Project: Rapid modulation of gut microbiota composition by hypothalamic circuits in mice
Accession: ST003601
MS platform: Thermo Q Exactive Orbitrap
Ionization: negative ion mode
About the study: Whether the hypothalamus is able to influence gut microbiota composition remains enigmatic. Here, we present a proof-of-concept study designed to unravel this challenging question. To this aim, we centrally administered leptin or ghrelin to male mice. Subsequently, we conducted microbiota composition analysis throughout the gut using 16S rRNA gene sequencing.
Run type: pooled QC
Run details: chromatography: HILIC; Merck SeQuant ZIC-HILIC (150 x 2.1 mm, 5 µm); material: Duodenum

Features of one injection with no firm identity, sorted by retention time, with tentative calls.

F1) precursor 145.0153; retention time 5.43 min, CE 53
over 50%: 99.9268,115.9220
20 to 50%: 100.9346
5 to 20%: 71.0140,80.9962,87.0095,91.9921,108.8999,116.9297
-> Likely inorganic or metal-containing ion. The spectrum may be mixed.

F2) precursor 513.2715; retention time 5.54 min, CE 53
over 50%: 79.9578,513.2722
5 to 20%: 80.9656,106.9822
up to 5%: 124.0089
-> Likely formula C26H43NO7S ([M-H]-, ion C26H42NO7S-). Class: Steroids and steroid derivatives. The selected precursor is its M+1 isotope peak.

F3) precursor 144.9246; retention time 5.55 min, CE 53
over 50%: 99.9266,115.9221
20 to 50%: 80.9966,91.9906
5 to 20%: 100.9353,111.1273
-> Likely inorganic or metal-containing ion. The spectrum may be mixed.

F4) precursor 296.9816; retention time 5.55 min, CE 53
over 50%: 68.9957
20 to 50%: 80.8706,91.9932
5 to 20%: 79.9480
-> Best ion formula, uncertain: C5H4F6NaO6-. This ion alone may not settle the call.

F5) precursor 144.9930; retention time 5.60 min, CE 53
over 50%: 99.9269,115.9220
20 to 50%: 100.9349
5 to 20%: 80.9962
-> Likely inorganic or metal-containing ion. The spectrum may be mixed.

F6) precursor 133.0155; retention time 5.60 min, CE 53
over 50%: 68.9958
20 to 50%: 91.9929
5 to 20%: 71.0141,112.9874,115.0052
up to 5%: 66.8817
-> Best ion formula, uncertain: C5HN4O-. This scan alone may not settle the call. Much of the strong signal is not assigned to this ion. The spectrum may be mixed.

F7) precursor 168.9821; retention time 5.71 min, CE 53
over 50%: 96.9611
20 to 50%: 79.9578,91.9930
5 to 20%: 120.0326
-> Likely inorganic or metal-containing ion.

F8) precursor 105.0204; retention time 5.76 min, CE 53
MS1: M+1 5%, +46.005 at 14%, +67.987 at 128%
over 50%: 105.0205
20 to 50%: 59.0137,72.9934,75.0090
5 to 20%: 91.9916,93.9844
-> Precursor loses CH2O to 75.0090, CH4O to 72.9934. By mass alone: 75.0090 C2H3O3-, 72.9934 C2HO3-, 59.0137 C2H3O2-.

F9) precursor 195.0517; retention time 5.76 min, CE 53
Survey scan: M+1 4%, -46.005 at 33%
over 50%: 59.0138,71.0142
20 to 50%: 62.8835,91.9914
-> Best ion formula, uncertain: C6H11O7-. This scan alone may not settle the call.
Assigned peaks: 59.0138 = C2H3O2- | 71.0142 = C3H3O2-

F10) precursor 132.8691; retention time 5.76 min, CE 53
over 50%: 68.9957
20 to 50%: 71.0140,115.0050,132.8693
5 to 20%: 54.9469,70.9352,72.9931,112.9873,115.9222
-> Unknown. The spectrum may be mixed.

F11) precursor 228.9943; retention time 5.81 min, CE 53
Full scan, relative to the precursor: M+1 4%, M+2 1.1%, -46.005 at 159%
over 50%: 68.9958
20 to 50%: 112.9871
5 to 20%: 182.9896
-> Best ion formula, uncertain: C4H3F6O4-.
Assigned peaks: 68.9958 = CF3- | 182.9896 = C3HF6O2- (CH2O2 lost)

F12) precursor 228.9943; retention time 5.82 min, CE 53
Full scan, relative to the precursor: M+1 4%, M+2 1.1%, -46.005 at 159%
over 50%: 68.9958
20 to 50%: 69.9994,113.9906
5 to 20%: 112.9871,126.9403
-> The ion is C4H3F6O4-. Class: Organooxygen compounds. This scan alone may not settle the call.
Assigned peaks: 68.9958 = CF3-

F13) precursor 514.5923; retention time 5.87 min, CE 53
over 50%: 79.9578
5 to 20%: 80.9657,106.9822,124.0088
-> Likely inorganic or metal-containing ion. The spectrum may be mixed.

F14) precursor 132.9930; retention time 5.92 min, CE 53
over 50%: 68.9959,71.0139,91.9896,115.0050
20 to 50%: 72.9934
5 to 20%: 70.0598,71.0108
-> Best ion formula, uncertain: C7HO3-. This scan alone may not settle the call. Much of the strong signal is not assigned to this ion. The spectrum may be mixed.

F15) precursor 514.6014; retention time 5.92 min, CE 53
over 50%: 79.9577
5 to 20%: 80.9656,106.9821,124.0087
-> Likely inorganic or metal-containing ion. The spectrum may be mixed.

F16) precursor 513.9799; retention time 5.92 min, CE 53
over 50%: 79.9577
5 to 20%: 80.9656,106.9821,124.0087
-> Likely inorganic or metal-containing ion. The spectrum may be mixed.
